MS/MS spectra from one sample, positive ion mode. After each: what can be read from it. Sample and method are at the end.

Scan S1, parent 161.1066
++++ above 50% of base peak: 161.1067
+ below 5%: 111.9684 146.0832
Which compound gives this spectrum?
C10H13N2+; most likely C10H12N2 as [M+H]+. No structure assigned. Retention time: 12.8 min. CE 30.
Annotated peaks: 146.0832 = C9H10N2+•; 161.1067 = C10H13N2+ precursor

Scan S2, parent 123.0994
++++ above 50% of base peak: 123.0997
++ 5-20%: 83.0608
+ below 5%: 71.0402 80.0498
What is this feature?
Tentative composition C8H12N+. The selected precursor is its M+1 isotope peak. The spectrum may be mixed. Retention time: 12.8 min. CE 30.

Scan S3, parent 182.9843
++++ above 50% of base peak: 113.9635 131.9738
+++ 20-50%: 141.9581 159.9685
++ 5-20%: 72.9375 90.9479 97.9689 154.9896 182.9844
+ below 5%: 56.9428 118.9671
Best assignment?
Reads as inorganic or metal-containing ion. Retention time: 12.8 min. CE 30.

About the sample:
Source: Homo sapiens
Strain: RKO
Treatment: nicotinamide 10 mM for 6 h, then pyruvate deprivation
Time: 72 h pyruvate deprivation
Material: colorectal cancer cells
Method: positive mode, HSS T3 reversed phase
Run details: genotype: wild-type
Project: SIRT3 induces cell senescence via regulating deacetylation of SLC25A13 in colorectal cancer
